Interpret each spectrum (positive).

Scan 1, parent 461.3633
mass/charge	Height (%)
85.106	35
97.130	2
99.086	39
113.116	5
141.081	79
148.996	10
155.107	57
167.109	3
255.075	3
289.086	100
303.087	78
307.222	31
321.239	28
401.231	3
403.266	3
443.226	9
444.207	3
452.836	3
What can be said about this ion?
Ion formula C29H49O4+; adduct and structure open. A better scan would help confirm this. Much of the strong signal is not assigned to this ion. Retention time: 22.8 min.

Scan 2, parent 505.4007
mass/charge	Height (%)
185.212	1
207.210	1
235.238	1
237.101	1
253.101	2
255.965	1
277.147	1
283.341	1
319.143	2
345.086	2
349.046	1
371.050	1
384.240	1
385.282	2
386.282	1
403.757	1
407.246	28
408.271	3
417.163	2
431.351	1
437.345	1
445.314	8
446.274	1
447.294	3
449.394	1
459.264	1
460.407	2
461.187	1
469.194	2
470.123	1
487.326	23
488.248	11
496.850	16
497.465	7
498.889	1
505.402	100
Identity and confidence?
Ion formula probably C30H53N2O4+. A better scan would help confirm this. Retention time: 22.9 min.

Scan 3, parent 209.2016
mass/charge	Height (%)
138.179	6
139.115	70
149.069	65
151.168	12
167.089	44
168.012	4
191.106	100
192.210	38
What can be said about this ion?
Ion formula C13H25N2+; adduct and structure open. A better scan would help confirm this. Retention time: 22.9 min.

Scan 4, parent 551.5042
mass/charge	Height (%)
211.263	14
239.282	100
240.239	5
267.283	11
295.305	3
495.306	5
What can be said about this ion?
Ion formula C35H67O4+; adduct and structure open. A better scan would help confirm this. Retention time: 23.0 min.

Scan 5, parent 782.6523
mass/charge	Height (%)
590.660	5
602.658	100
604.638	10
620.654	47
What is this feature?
Ion formula C46H88NO8+; adduct and structure open. A better scan would help confirm this. Retention time: 23.1 min.

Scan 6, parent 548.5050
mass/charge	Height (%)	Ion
107.049	100	C7H7O+
121.065	2
149.060	76	C9H9O2+
163.112	14	C11H15O+
167.071	10	C9H11O3+
205.122	3
219.175	4	C15H23O+
Which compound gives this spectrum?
Likely Irganox 1076, CCCCCCCCCCCCCCCCCCOC(=O)CCc1cc(C(C)(C)C)c(O)c(C(C)(C)C)c1 or a close isomer (C35H62O3, [M+NH4]+). (p = 0.82). Retention time: 23.2 min.
Chance of each structure for C35H62O3 [M+NH4]+: 82% Irganox 1076, CCCCCCCCCCCCCCCCCCOC(=O)CCc1cc(C(C)(C)C)c(O)c(C(C)(C)C)c1; 18% other

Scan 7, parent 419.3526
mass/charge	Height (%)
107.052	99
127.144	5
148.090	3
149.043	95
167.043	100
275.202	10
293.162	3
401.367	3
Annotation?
Ion formula probably C27H47O3+. A better scan would help confirm this. Much of the strong signal is not assigned to this ion. Retention time: 23.2 min.

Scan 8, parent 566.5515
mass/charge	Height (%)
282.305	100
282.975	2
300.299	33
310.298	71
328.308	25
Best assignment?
Ion formula probably C36H72NO3+. A better scan would help confirm this. Much of the strong signal is not assigned to this ion. Retention time: 23.3 min.

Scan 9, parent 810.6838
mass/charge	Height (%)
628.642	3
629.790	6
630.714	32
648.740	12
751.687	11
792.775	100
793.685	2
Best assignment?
Ion formula C48H92NO8+; adduct and structure open. A better scan would help confirm this. Much of the strong signal is not assigned to this ion. Retention time: 23.3 min.

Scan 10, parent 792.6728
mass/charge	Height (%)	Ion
252.270	12	C17H34N+
264.270	100	C18H34N+
265.273	4
282.280	12	C18H36NO+
612.611	3
614.627	5	C42H80NO+ loss of C6H10O6
630.621	4
What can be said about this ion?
Likely the lipid HexCer 42:2;O2 (C48H91NO8, [M+H-H2O]+). (p = 0.73). Retention time: 23.3 min.

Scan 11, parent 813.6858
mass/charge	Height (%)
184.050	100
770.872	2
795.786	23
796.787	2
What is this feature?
Likely the lipid SM 42:2;O2 (C47H93N2O6P, [M+H]+). A better scan would help confirm this. (p = 0.74). Retention time: 23.3 min.

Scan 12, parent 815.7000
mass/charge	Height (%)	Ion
184.029	100	C8H9O3P+•
756.672	2
796.743	2
797.706	12
What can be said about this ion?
A weak lead: SM 42:1;O2, C47H95N2O6P, [M+H]+. (p = 0.63). Retention time: 23.4 min.

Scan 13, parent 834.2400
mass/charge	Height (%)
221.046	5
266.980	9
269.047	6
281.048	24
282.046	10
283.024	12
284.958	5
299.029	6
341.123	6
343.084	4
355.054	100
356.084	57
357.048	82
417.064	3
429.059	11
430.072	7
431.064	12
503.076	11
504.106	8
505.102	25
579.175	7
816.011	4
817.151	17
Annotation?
Reads as siloxane background ion. A better scan would help confirm this. (p = 0.93). Retention time: 23.4 min.

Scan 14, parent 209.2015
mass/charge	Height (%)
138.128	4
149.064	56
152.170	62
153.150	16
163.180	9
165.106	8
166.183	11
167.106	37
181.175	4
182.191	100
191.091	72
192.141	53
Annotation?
Ion formula C13H25N2+; adduct and structure open. A better scan would help confirm this. Retention time: 23.6 min.

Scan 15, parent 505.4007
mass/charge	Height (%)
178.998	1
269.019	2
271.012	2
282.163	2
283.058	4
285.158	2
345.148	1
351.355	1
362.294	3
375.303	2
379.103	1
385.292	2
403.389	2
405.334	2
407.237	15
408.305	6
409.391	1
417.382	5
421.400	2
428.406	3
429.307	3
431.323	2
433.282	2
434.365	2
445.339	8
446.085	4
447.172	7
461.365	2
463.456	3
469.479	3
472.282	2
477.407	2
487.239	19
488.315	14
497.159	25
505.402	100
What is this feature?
Ion formula probably C30H53N2O4+. A better scan would help confirm this. Retention time: 23.6 min.

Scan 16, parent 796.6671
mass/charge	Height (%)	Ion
264.284	2
604.650	5
616.687	100
618.667	10
634.686	47	C43H88NO+ loss of C4H2O7
778.716	2
What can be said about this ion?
Likely formula C47H89NO8 ([M+H]+, ion C47H90NO8+). Class: Sphingolipids. A better scan would help confirm this. (p = 0.91). Retention time: 23.6 min.

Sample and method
Sample origin: Homo sapiens
MS platform: LTQ Velos ETD
Study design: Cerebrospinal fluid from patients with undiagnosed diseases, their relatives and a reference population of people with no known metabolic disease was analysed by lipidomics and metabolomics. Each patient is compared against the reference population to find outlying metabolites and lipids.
Material: cerebrospinal fluid
Method: LC-MS/MS lipidomics, positive mode
Clinical group: reference population, no known metabolic disease
Data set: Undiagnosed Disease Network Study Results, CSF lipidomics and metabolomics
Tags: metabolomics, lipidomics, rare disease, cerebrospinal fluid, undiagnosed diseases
